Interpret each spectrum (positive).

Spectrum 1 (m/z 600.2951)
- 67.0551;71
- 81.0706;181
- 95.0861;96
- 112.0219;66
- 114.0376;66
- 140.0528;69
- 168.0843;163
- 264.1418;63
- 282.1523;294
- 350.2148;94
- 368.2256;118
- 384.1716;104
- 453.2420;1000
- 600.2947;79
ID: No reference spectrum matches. Tentative formulas, best first: C28H46N3O9S+, score 0.35. Fragments with one fitting formula: 95.0861 C7H11+, 81.0706 C6H9+. CE 27.5.

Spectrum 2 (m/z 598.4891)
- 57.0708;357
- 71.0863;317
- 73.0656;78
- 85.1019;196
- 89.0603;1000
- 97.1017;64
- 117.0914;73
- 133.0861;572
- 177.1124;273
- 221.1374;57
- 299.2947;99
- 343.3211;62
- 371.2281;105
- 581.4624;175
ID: Tentatively CCCCCCCCCCCCCCCOCCOCCOCCOCCOCCOCCOCCOCCO or a related isomer (C31H64O9, [M+NH4]+). Class: Organooxygen compounds. CE 27.5.
Peak formulas, by exact mass: 581.4624 C31H65O9+ (loss of NH3) | 371.2281 C16H35O9+ | 299.2947 C19H39O2+ | 117.0914 C6H13O2+ | 97.1017 C7H13+ | 85.1019 C6H13+ | 73.0656 C4H9O+ | 71.0863 C5H11+ | 57.0708 C4H9+
Possible structures for C31H64O9 [M+NH4]+ (probability): CCCCCCCCCCCCCCCOCCOCCOCCOCCOCCOCCOCCOCCO, p=0.63 | something else, p=0.37

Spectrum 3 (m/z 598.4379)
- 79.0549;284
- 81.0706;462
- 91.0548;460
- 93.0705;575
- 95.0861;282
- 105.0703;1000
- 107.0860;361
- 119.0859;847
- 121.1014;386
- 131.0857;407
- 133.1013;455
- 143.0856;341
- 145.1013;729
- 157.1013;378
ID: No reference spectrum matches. No formula scored well. Fragments with one fitting formula: 157.1013 C12H13+, 145.1013 C11H13+, 143.0856 C11H11+, 133.1013 C10H13+, 131.0857 C10H11+, 121.1014 C9H13+, 119.0859 C9H11+, 107.0860 C8H11+, 105.0703 C8H9+, 95.0861 C7H11+, 93.0705 C7H9+, 91.0548 C7H7+, 81.0706 C6H9+, 79.0549 C6H7+. CE 27.5.

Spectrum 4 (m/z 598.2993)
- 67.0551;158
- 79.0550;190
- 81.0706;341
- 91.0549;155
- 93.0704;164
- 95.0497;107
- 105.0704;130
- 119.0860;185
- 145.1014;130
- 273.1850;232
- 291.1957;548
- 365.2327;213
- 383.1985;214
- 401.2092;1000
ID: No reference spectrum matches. No formula scored well. Fragments with one fitting formula: 145.1014 C11H13+, 119.0860 C9H11+, 105.0704 C8H9+, 95.0497 C6H7O+, 93.0704 C7H9+, 91.0549 C7H7+. CE 27.5.

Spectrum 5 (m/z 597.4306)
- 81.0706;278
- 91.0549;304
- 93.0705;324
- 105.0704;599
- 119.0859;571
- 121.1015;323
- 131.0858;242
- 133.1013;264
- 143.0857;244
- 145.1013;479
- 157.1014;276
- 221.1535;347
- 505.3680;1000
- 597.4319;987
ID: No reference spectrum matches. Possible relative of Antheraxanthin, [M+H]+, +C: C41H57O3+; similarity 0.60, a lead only. Tentative formulas, best first: C41H57O3+, score 0.76. Top candidate: [M+H]+ of C41H56O3. Under C41H57O3+: fragment formulas: 505.3680 C34H49O3+, 221.1535 C14H21O2+, 157.1014 C12H13+, 145.1013 C11H13+, 143.0857 C11H11+, 133.1013 C10H13+, 131.0858 C10H11+, 121.1015 C9H13+, 119.0859 C9H11+, 105.0704 C8H9+, 93.0705 C7H9+, 91.0549 C7H7+, 81.0706 C6H9+. CE 27.5.

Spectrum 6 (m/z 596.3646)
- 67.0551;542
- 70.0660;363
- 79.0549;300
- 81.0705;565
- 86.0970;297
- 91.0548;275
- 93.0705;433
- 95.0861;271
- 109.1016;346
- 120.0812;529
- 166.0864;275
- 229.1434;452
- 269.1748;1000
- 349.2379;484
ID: Best ion formula, uncertain: C28H54NO12+. This spectrum alone may not be enough to confirm it. CE 27.5.
Peak formulas, by exact mass: 269.1748 C15H25O4+ | 229.1434 C12H21O4+ | 166.0864 C9H12NO2+ | 109.1016 C8H13+ | 95.0861 C7H11+ | 93.0705 C7H9+ | 91.0548 C7H7+ | 81.0705 C6H9+ | 79.0549 C6H7+ | 67.0551 C5H7+

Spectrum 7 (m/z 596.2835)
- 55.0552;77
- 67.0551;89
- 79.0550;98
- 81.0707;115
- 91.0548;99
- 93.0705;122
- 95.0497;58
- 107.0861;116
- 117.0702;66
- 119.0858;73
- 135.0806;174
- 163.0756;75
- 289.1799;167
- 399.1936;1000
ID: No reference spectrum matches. Tentative formulas, best first: C31H43NNaO9+, score 0.19; C26H47NO12P+, score 0.14. Fragments with one fitting formula: 135.0806 C9H11O+, 119.0858 C9H11+, 117.0702 C9H9+, 107.0861 C8H11+, 95.0497 C6H7O+, 93.0705 C7H9+, 91.0548 C7H7+. CE 27.5.

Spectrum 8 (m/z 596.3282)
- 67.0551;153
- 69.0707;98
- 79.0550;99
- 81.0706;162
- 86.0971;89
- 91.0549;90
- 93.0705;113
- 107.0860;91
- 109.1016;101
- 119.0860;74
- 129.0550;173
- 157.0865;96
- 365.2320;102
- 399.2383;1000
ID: Likely formula C27H46O13 ([M+NH4]+, ion C27H50NO13+). CE 27.5.
Peak formulas, by exact mass: 399.2383 C21H35O7+ (loss of C6H15NO6) | 157.0865 C8H13O3+ | 129.0550 C6H9O3+ | 119.0860 C9H11+ | 109.1016 C8H13+ | 107.0860 C8H11+ | 93.0705 C7H9+ | 91.0549 C7H7+ | 81.0706 C6H9+ | 79.0550 C6H7+ | 69.0707 C5H9+ | 67.0551 C5H7+

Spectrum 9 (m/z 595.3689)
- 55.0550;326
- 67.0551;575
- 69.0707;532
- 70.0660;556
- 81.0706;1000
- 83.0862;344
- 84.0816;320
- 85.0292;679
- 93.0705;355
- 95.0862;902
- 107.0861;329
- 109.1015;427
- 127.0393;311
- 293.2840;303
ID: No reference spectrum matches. No formula scored well. Fragments with one fitting formula: 127.0393 C6H7O3+, 109.1015 C8H13+, 107.0861 C8H11+, 95.0862 C7H11+, 93.0705 C7H9+, 83.0862 C6H11+. CE 27.5.

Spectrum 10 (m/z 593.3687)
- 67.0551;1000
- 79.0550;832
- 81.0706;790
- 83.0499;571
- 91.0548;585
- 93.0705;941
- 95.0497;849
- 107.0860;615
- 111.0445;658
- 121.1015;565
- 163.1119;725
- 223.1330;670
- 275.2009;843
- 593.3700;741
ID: Best ion formula, uncertain: C33H53O9+. CE 27.5.
Peak formulas, by exact mass: 593.3700 C33H53O9+ precursor | 275.2009 C18H27O2+ | 223.1330 C13H19O3+ | 163.1119 C11H15O+ | 121.1015 C9H13+ | 111.0445 C6H7O2+ | 107.0860 C8H11+ | 95.0497 C6H7O+ | 93.0705 C7H9+ | 91.0548 C7H7+ | 83.0499 C5H7O+ | 81.0706 C6H9+ | 79.0550 C6H7+ | 67.0551 C5H7+

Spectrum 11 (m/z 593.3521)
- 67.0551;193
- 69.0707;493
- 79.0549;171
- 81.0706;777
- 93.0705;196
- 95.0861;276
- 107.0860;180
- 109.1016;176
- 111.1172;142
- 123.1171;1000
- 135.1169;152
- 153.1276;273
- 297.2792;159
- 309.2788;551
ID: Likely formula C29H52O12 ([M+H]+, ion C29H53O12+). CE 27.5.
Peak formulas, by exact mass: 309.2788 C20H37O2+ | 297.2792 C19H37O2+ | 153.1276 C10H17O+ | 135.1169 C10H15+ | 123.1171 C9H15+ | 111.1172 C8H15+ | 109.1016 C8H13+ | 107.0860 C8H11+ | 95.0861 C7H11+ | 93.0705 C7H9+ | 81.0706 C6H9+ | 79.0549 C6H7+ | 69.0707 C5H9+ | 67.0551 C5H7+

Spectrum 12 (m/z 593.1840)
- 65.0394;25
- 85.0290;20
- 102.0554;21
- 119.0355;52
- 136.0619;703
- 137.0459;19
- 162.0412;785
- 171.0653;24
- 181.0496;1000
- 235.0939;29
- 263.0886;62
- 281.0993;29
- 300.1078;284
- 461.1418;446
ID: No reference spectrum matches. No formula scored well. Neutral losses: C5H8O4 to 461.1418. Fragments with one fitting formula: 162.0412 C6H4N5O+, 136.0619 C5H6N5+, 119.0355 C5H3N4+. CE 27.5.

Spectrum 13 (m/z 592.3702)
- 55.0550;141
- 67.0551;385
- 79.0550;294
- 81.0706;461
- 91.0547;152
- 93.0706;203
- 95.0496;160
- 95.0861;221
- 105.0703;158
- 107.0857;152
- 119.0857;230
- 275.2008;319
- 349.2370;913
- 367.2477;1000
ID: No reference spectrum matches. No formula scored well. Fragments with one fitting formula: 119.0857 C9H11+, 107.0857 C8H11+, 105.0703 C8H9+, 95.0861 C7H11+, 95.0496 C6H7O+, 93.0706 C7H9+, 91.0547 C7H7+, 81.0706 C6H9+. CE 27.5.

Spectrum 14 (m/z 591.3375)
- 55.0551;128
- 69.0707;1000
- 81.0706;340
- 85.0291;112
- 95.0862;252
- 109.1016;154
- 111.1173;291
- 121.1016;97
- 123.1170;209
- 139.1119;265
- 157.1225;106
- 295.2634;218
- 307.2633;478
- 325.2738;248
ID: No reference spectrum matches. No formula scored well. Fragments with one fitting formula: 157.1225 C9H17O2+, 139.1119 C9H15O+, 123.1170 C9H15+, 121.1016 C9H13+, 111.1173 C8H15+, 109.1016 C8H13+, 95.0862 C7H11+, 85.0291 C4H5O2+. CE 27.5.

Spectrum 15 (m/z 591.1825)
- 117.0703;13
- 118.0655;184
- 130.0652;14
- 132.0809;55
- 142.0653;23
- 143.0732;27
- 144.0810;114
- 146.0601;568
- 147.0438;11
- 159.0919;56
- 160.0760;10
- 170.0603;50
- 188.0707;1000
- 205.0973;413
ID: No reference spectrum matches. Tentative formulas, best first: C27H31N2O13+, score 0.64. Under C27H31N2O13+: fragment formulas: 205.0973 C11H13N2O2+, 188.0707 C11H10NO2+, 170.0603 C11H8NO+, 159.0919 C10H11N2+, 146.0601 C9H8NO+, 144.0810 C10H10N+, 132.0809 C9H10N+, 118.0655 C8H8N+. CE 27.5.

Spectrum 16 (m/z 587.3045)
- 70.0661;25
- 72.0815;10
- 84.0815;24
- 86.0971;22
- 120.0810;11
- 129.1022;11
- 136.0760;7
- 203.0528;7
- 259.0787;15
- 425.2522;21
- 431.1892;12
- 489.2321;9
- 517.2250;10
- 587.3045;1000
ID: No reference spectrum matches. No formula scored well. Neutral losses: C6H10O5 to 425.2522. Fragments with one fitting formula: 136.0760 C8H10NO+, 129.1022 C6H13N2O+, 120.0810 C8H10N+, 86.0971 C5H12N+, 84.0815 C5H10N+. CE 27.5.

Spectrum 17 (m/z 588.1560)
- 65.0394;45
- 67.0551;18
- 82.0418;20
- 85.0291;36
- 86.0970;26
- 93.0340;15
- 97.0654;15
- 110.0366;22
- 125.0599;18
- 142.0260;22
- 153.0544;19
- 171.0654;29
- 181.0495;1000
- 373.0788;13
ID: Best ion formula, uncertain: C24H30NO16+. CE 27.5.
Peak formulas, by exact mass: 181.0495 C9H9O4+ | 65.0394 C5H5+

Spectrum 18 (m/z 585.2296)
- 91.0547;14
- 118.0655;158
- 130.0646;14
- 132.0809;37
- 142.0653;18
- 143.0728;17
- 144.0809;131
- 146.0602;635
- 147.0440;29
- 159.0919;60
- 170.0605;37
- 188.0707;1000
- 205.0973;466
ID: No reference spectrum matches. Tentative formulas, best first: C26H37N2O13+, score 0.68. Under C26H37N2O13+: fragments: 205.0973 C11H13N2O2+, 188.0707 C11H10NO2+, 159.0919 C10H11N2+, 146.0602 C9H8NO+, 144.0809 C10H10N+, 118.0655 C8H8N+. CE 27.5.

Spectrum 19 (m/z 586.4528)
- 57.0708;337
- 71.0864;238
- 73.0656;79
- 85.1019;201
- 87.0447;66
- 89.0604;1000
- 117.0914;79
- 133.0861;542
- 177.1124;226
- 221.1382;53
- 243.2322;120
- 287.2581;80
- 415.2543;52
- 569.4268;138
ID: Tentatively CCCCCCCCCCCOCCOCCOCCOCCOCCOCCOCCOCCOCCO or a related isomer (C29H60O10, [M+NH4]+). Class: Organooxygen compounds. CE 27.5.
Peak formulas, by exact mass: 569.4268 C29H61O10+ (loss of NH3) | 415.2543 C18H39O10+ (loss of C11H25N) | 287.2581 C17H35O3+ | 243.2322 C15H31O2+ | 221.1382 C10H21O5+ | 177.1124 C8H17O4+ | 133.0861 C6H13O3+ | 117.0914 C6H13O2+ | 89.0604 C4H9O2+ | 87.0447 C4H7O2+ | 85.1019 C6H13+ | 73.0656 C4H9O+ | 71.0864 C5H11+ | 57.0708 C4H9+
Possible structures for C29H60O10 [M+NH4]+ (probability): CCCCCCCCCCCOCCOCCOCCOCCOCCOCCOCCOCCOCCO, p=0.62 | something else, p=0.38

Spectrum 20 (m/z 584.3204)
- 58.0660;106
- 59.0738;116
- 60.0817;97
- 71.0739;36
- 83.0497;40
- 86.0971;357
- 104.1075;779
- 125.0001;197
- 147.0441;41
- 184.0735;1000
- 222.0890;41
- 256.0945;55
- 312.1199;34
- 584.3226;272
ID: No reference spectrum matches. Tentative formulas, best first: C31H47NNaO8+, score 0.10. Fragments with one fitting formula: 104.1075 C5H14NO+, 86.0971 C5H12N+. CE 27.5.

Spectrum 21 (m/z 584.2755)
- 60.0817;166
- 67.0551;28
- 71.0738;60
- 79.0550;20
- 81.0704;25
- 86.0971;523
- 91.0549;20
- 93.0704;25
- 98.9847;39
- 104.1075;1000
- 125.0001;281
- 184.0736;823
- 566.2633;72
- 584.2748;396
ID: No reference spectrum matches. No formula scored well. Fragments with one fitting formula: 104.1075 C5H14NO+, 86.0971 C5H12N+. CE 27.5.

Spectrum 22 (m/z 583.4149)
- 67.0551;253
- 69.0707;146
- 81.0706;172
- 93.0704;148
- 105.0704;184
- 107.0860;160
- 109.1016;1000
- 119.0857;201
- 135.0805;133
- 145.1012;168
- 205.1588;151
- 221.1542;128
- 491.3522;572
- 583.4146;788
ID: Best ion formula, uncertain: C40H55O3+. CE 27.5.
Peak formulas, by exact mass: 583.4146 C40H55O3+ precursor | 491.3522 C33H47O3+ (loss of C7H8) | 221.1542 C14H21O2+ | 205.1588 C14H21O+ | 145.1012 C11H13+ | 135.0805 C9H11O+ | 119.0857 C9H11+ | 109.1016 C8H13+ | 107.0860 C8H11+ | 105.0704 C8H9+ | 93.0704 C7H9+ | 81.0706 C6H9+ | 69.0707 C5H9+ | 67.0551 C5H7+

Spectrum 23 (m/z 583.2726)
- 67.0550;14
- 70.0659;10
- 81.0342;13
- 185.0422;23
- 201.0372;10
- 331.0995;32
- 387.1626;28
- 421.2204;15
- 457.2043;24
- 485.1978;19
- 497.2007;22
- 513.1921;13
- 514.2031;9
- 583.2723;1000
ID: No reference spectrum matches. No formula scored well. Neutral losses: C6H10O5 to 421.2204. CE 27.5.

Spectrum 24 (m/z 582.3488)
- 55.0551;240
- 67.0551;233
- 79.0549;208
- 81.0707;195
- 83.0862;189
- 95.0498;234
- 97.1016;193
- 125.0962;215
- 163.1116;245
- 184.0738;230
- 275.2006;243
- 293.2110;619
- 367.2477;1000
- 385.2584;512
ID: Likely formula C27H48O12 ([M+NH4]+, ion C27H52NO12+). CE 27.5.
Peak formulas, by exact mass: 385.2584 C21H37O6+ (loss of C6H15NO6) | 293.2110 C18H29O3+ | 275.2006 C18H27O2+ | 184.0738 C9H12O4+• | 163.1116 C11H15O+ | 125.0962 C8H13O+ | 97.1016 C7H13+ | 95.0498 C6H7O+ | 83.0862 C6H11+ | 81.0707 C6H9+ | 79.0549 C6H7+ | 67.0551 C5H7+ | 55.0551 C4H7+

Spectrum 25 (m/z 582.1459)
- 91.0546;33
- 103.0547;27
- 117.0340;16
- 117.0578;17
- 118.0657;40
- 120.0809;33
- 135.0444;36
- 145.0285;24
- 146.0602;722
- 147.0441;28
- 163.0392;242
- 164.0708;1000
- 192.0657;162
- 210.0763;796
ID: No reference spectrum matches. Tentative formulas, best first: C25H28NO15+, score 0.90. Under C25H28NO15+: fragment formulas: 210.0763 C10H12NO4+, 192.0657 C10H10NO3+, 164.0708 C9H10NO2+, 163.0392 C9H7O3+. CE 27.5.

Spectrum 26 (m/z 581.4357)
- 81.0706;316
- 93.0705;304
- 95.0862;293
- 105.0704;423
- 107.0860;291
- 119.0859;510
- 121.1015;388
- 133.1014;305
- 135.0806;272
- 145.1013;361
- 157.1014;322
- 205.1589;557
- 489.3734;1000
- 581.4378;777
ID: Likely formula C41H56O2 ([M+H]+, ion C41H57O2+). CE 27.5.
Peak formulas, by exact mass: 581.4378 C41H57O2+ precursor | 489.3734 C34H49O2+ (loss of C7H8) | 205.1589 C14H21O+ | 157.1014 C12H13+ | 145.1013 C11H13+ | 135.0806 C9H11O+ | 133.1014 C10H13+ | 121.1015 C9H13+ | 119.0859 C9H11+ | 107.0860 C8H11+ | 105.0704 C8H9+ | 95.0862 C7H11+ | 93.0705 C7H9+ | 81.0706 C6H9+

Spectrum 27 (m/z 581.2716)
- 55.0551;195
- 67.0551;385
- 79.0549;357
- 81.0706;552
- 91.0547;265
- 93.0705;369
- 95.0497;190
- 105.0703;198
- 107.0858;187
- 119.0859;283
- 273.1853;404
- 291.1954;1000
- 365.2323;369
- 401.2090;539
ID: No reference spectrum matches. Tentative formulas, best first: C31H42NaO9+, score 0.19. Neutral losses: C6H12O6 to 401.2090. Fragments with one fitting formula: 119.0859 C9H11+, 107.0858 C8H11+, 105.0703 C8H9+, 95.0497 C6H7O+, 93.0705 C7H9+, 91.0547 C7H7+, 81.0706 C6H9+, 79.0549 C6H7+. CE 27.5.

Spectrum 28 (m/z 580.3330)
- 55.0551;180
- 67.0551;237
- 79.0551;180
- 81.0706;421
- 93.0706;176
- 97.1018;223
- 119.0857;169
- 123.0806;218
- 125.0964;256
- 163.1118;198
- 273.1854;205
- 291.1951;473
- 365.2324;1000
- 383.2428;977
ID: Likely formula C27H46O12 ([M+NH4]+, ion C27H50NO12+). CE 27.5.
Peak formulas, by exact mass: 383.2428 C21H35O6+ (loss of C6H15NO6) | 273.1854 C18H25O2+ | 163.1118 C11H15O+ | 125.0964 C8H13O+ | 123.0806 C8H11O+ | 119.0857 C9H11+ | 97.1018 C7H13+ | 93.0706 C7H9+ | 81.0706 C6H9+ | 79.0551 C6H7+ | 67.0551 C5H7+ | 55.0551 C4H7+

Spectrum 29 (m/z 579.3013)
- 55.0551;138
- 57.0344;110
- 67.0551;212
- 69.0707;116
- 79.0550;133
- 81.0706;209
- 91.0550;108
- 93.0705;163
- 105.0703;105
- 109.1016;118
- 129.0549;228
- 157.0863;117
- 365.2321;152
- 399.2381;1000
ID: Likely formula C27H46O13 ([M+H]+, ion C27H47O13+). CE 27.5.
Peak formulas, by exact mass: 399.2381 C21H35O7+ (loss of C6H12O6) | 365.2321 C21H33O5+ | 157.0863 C8H13O3+ | 129.0549 C6H9O3+ | 109.1016 C8H13+ | 105.0703 C8H9+ | 93.0705 C7H9+ | 91.0550 C7H7+ | 81.0706 C6H9+ | 79.0550 C6H7+ | 69.0707 C5H9+ | 67.0551 C5H7+ | 57.0344 C3H5O+ | 55.0551 C4H7+

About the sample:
Organism listed for the study: Begonia cucullata
Mass spectrometer: Q Exactive
Study: Reference metabolome of Begonia cucullata, several tissues, redundant spectra removed
